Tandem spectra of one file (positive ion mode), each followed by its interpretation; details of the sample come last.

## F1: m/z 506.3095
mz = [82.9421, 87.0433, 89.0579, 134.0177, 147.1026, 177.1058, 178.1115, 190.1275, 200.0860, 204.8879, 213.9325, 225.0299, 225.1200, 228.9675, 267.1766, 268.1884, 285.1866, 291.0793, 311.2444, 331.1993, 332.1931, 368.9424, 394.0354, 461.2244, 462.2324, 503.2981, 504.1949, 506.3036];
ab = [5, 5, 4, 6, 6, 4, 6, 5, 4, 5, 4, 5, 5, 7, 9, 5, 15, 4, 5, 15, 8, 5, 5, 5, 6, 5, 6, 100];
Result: Fragments with one fitting formula: 89.0579 C4H9O2+, 87.0433 C4H7O2+. Commonly read as 89.0579 (polyethylene glycol unit), though other structures fit. It comes off at 3.6 min.

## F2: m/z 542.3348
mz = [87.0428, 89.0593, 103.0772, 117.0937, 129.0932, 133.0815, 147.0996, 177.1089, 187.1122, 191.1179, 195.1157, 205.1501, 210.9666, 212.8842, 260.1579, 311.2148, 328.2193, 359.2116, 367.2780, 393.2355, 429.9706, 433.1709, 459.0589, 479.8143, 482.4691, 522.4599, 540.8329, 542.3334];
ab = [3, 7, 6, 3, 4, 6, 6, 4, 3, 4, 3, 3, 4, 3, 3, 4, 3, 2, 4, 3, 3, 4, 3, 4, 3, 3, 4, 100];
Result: Fragments with one fitting formula: 89.0593 C4H9O2+, 87.0428 C4H7O2+. Commonly read as 89.0593 (polyethylene glycol unit), though other structures fit. It comes off at 3.8 min.

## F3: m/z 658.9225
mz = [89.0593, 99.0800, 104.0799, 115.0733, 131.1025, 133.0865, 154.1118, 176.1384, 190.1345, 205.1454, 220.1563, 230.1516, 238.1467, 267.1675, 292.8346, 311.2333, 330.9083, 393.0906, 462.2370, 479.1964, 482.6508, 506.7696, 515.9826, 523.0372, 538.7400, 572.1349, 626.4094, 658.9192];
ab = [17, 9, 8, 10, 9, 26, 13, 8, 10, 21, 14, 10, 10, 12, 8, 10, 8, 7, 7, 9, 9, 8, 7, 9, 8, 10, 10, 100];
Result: Fragments with one fitting formula: 104.0799 C3H10N3O+, 89.0593 C4H9O2+. Commonly read as 89.0593 (polyethylene glycol unit), though other structures fit. It comes off at 4.3 min.

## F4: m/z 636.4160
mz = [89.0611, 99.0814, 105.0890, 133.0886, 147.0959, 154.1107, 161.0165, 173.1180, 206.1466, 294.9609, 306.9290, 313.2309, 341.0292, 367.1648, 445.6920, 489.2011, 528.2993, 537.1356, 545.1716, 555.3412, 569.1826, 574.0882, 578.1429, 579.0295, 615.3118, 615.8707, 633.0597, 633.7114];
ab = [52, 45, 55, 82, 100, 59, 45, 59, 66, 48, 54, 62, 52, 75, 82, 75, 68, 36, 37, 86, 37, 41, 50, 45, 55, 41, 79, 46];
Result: Best ion formula, uncertain: C28H62NO14+. The call may need more than this one scan. It comes off at 4.3 min.

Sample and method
Organism: Homo sapiens
Instrument: maXis
Study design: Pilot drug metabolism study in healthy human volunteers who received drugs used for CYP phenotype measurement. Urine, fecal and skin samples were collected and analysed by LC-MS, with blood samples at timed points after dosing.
Study: DrugMetabolism
Keywords: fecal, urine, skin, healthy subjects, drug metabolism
